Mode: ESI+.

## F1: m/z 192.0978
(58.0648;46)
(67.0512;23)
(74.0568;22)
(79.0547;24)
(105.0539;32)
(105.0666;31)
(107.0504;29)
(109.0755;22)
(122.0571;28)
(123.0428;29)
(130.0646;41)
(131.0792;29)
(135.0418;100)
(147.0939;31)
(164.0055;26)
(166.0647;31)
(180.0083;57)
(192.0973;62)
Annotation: Small ions: 105.0539 C4H9O3+, 58.0648 C3H8N+. No confident formula. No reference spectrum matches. Eluted at 84 s.

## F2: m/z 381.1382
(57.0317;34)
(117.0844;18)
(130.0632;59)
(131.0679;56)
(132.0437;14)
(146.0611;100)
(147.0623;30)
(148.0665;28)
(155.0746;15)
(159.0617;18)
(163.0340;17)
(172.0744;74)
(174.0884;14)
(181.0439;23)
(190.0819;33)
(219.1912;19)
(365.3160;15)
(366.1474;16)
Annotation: Losses from the precursor: C12H20O10 to 57.0317. Small ions: 57.0317 C3H5O+. No confident formula. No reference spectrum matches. Eluted at 94 s.

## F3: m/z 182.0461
(54.0357;12)
(55.0289;35) (C2H3N2+)
(69.0269;13)
(70.9819;16)
(74.0078;19)
(80.0246;57)
(82.0378;15)
(82.0692;17)
(95.0585;14)
(98.9736;11)
(107.0348;71)
(108.0453;23)
(109.0494;38) (C4H5N4+ (C2FNO lost))
(120.0396;11)
(134.0458;100)
(150.0031;27)
(151.0023;13)
(167.0232;13)
Annotation: Ion formula probably C6H5FN5O+. Eluted at 105 s.

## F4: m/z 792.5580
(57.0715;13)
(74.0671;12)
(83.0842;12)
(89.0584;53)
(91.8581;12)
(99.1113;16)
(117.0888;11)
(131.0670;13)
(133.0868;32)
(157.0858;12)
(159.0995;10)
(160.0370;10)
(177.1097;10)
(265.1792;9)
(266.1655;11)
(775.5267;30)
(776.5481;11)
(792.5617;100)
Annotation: Ion formula probably C38H82NO15+. This scan alone may not settle the call. Eluted at 138 s.

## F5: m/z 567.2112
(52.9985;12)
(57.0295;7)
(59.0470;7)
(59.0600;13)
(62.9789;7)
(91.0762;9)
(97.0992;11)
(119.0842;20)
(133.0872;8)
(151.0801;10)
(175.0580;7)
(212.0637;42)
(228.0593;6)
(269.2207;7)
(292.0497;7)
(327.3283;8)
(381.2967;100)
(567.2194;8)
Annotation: Small ions: 91.0762 C4H11O2+, 59.0600 C2H7N2+. No confident formula. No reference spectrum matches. Eluted at 176 s.

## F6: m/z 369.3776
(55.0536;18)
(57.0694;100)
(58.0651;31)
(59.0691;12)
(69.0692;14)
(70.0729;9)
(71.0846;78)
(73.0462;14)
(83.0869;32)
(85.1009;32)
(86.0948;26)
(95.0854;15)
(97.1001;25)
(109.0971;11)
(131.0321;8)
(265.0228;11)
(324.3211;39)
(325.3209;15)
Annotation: Losses from the precursor: C2H7N to 324.3211. Small ions: 97.1001 C7H13+, 95.0854 C7H11+, 86.0948 C5H12N+, 85.1009 C6H13+, 71.0846 C5H11+, 69.0692 C5H9+, 58.0651 C3H8N+, 57.0694 C4H9+, 55.0536 C4H7+. No confident formula. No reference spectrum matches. Eluted at 190 s.

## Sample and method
Organism: Antarctic bacteria
Mass spectrometer: Agilent QTOF
This injection: treatment: sodium nitroprusside (SNP); medium: ISP2
Project: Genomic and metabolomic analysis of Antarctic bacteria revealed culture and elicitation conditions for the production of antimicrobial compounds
Tags: Metabolome, Antarctic, Bacteria
MassIVE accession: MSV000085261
